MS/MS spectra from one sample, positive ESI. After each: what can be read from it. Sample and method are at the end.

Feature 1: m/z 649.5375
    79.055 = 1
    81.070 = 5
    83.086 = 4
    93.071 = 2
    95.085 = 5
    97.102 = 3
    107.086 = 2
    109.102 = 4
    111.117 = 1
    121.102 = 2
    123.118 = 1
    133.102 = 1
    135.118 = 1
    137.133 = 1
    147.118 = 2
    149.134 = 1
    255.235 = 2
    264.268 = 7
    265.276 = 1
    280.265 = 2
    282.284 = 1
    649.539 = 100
By mass alone: 137.133 C10H17+, 111.117 C8H15+, 107.086 C8H11+, 95.085 C7H11+, 93.071 C7H9+, 83.086 C6H11+, 81.070 C6H9+, 79.055 C6H7+. Retention 596 s.

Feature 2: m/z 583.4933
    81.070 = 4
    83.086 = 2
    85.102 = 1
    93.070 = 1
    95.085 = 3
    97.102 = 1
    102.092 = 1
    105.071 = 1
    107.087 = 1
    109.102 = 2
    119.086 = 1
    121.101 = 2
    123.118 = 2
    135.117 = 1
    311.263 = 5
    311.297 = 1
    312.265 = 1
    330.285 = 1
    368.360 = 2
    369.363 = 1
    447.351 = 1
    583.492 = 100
By mass alone: 119.086 C9H11+, 105.071 C8H9+, 102.092 C5H12NO+, 95.085 C7H11+, 93.070 C7H9+, 85.102 C6H13+, 83.086 C6H11+, 81.070 C6H9+. Retention 596 s.

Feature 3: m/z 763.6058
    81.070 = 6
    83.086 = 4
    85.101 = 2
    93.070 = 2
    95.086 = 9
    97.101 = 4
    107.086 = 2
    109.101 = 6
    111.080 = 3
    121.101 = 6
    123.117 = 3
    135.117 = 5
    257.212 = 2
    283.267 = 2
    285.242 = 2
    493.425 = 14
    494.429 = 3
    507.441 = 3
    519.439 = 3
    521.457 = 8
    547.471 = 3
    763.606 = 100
By mass alone: 109.101 C8H13+, 107.086 C8H11+, 97.101 C7H13+, 95.086 C7H11+, 93.070 C7H9+, 85.101 C6H13+, 83.086 C6H11+, 81.070 C6H9+. Retention 597 s.

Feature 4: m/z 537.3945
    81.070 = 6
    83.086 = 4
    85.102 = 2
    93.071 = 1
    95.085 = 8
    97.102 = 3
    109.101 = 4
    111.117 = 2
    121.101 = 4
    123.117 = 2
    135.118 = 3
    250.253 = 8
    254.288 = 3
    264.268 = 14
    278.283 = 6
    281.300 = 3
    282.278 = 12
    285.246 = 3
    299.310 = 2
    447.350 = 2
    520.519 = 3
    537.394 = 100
By mass alone: 111.117 C8H15+, 109.101 C8H13+, 97.102 C7H13+, 95.085 C7H11+, 93.071 C7H9+, 85.102 C6H13+, 83.086 C6H11+, 81.070 C6H9+. Retention 597 s.

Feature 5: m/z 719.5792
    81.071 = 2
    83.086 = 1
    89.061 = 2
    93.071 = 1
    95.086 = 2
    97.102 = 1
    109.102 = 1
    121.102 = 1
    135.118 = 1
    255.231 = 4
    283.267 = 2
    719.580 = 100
By mass alone: 97.102 C7H13+, 95.086 C7H11+, 93.071 C7H9+, 89.061 C4H9O2+, 83.086 C6H11+, 81.071 C6H9+. Retention 597 s.

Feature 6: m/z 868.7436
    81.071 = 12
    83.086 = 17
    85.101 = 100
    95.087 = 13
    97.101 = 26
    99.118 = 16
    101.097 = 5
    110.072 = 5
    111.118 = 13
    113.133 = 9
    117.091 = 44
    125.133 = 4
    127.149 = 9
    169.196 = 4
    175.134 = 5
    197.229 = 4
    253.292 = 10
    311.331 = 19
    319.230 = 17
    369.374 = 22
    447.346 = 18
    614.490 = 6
Best ion formula, uncertain: C48H102NO11+. (p = 0.72). Retention 598 s.
Peaks:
- 81.071 C6H9+
- 83.086 C6H11+
- 85.101 C6H13+
- 95.087 C7H11+
- 97.101 C7H13+
- 99.118 C7H15+
- 101.097 C6H13O+
- 111.118 C8H15+
- 113.133 C8H17+
- 117.091 C6H13O2+
- 125.133 C9H17+
- 175.134 C9H19O3+
- 311.331 C21H43O+
- 319.230 C23H29N+•
- 369.374 C24H49O2+
- 447.346 C28H47O4+
Chance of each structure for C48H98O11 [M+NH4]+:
- CCCCCCCCCCCCCCCCCCOCC(C)OCC(C)OCC(C)OCC(C)OCC(C)OCC(C)OCC(C)OCC(C)OCC(C)OCC(C)O (in silico): 0.18
- other: 0.82

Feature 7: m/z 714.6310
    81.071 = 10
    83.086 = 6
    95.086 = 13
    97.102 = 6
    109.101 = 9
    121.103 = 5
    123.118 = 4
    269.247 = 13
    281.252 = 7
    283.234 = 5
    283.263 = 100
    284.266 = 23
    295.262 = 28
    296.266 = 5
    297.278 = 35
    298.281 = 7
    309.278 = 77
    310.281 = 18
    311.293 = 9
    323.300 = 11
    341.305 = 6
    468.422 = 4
By mass alone: 109.101 C8H13+, 95.086 C7H11+. Retention 598 s.

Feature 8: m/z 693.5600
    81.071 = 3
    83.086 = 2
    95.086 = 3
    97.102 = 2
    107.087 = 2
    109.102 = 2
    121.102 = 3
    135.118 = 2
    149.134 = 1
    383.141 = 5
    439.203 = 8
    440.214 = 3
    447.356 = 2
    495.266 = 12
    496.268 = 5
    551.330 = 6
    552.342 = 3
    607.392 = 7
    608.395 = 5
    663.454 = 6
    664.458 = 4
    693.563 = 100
By mass alone: 97.102 C7H13+, 95.086 C7H11+, 83.086 C6H11+, 81.071 C6H9+. Retention 600 s.

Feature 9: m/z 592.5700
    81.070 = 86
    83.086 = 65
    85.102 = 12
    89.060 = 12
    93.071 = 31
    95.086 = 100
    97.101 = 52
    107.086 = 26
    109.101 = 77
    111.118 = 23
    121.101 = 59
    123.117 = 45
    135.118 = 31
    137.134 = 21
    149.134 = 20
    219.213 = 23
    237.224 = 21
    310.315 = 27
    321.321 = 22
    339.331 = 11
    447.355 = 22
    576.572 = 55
By mass alone: 109.101 C8H13+, 107.086 C8H11+, 97.101 C7H13+, 95.086 C7H11+, 89.060 C4H9O2+, 85.102 C6H13+, 83.086 C6H11+, 81.070 C6H9+. Retention 600 s.

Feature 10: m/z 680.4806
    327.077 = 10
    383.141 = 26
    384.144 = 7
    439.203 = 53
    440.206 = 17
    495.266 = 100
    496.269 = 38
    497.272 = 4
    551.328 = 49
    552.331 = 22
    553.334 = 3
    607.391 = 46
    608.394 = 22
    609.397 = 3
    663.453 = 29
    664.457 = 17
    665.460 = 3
Likely Tris(2,4-di-tert-butylphenyl)phosphate, CC(C)(C)c1ccc(OP(=O)(Oc2ccc(C(C)(C)C)cc2C(C)(C)C)Oc2ccc(C(C)(C)C)cc2C(C)(C)C)c(C(C)(C)C)c1 (C42H63O4P, [M+NH4]+). (p = 0.86). Retention 601 s.
Peaks:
- 327.077 C18H16O4P+
- 383.141 C22H24O4P+
- 439.203 C26H32O4P+
- 495.266 C30H40O4P+
- 551.328 C34H48O4P+
- 607.391 C38H56O4P+ loss of C4H11N
- 663.453 C42H64O4P+ loss of NH3
Chance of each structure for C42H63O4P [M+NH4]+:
- Tris(2,4-di-tert-butylphenyl)phosphate, CC(C)(C)c1ccc(OP(=O)(Oc2ccc(C(C)(C)C)cc2C(C)(C)C)Oc2ccc(C(C)(C)C)cc2C(C)(C)C)c(C(C)(C)C)c1: 0.86
- other: 0.14

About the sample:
The study covers: Homo sapiens, Propionibacterium acnes
MS platform: Q Exactive
Preparation in this study: Hair follicle extracts analysed by LC-MS/MS on a Q Exactive (untargeted); targeted detection on a triple quadrupole.
Study: hair follicles propimycin detection
Tags: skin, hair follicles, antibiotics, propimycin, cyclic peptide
